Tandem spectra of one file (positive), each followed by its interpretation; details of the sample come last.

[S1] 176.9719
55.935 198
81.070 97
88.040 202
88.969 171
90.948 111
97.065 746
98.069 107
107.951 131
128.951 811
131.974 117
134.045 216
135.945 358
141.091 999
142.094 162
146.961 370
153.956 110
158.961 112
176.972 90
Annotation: Reads as iron adduct ion (FeC3H7NO4+). RT = 69 s

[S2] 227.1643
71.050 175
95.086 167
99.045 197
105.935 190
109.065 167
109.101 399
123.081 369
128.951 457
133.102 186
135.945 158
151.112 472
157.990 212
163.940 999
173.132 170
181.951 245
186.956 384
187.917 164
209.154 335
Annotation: Neutral losses: H2O to 209.154, 3 H2O to 173.132. Fragments with one fitting formula: 151.112 C10H15O+, 123.081 C8H11O+, 109.101 C8H13+, 109.065 C7H9O+, 99.045 C5H7O2+, 95.086 C7H11+. No formula scored well. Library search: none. RT = 68 s

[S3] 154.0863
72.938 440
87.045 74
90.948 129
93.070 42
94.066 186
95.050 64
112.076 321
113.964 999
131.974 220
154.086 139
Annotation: Tentative composition C8H12NO2+. Some main peaks are unassigned, so the spectrum may be mixed. RT = 68 s

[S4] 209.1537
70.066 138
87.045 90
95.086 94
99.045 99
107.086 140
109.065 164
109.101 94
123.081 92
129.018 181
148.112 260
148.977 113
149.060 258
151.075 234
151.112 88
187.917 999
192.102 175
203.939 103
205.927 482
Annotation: Fragments with one fitting formula: 151.112 C10H15O+, 148.112 C10H14N+, 123.081 C8H11O+, 109.101 C8H13+, 109.065 C7H9O+, 107.086 C8H11+, 99.045 C5H7O2+, 95.086 C7H11+, 87.045 C4H7O2+. No formula scored well. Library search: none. RT = 69 s

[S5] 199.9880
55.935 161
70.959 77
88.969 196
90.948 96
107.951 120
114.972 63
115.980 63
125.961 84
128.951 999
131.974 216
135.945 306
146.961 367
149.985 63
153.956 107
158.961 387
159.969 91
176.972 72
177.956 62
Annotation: Likely inorganic or metal-containing ion. RT = 67 s

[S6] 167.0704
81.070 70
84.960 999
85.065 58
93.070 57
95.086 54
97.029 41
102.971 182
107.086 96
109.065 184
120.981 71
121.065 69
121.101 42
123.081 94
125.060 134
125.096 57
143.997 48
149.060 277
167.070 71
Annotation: C9H11O3+; most likely C9H10O3 as [M+H]+. No structure assigned. Some main peaks are unassigned, so the spectrum may be mixed. RT = 68 s

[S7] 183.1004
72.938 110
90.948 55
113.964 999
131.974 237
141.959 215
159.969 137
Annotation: Likely inorganic or metal-containing ion. RT = 69 s

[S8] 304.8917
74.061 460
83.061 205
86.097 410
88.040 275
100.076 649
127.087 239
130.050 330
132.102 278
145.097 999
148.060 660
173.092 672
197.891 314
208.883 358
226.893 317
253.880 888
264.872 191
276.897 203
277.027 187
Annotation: Likely inorganic or metal-containing ion. This scan alone may not settle the call. RT = 65 s

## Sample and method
Source: Homo sapiens
Instrument: Q Exactive
Study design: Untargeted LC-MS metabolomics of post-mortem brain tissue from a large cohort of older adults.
Material: brain tissue
Data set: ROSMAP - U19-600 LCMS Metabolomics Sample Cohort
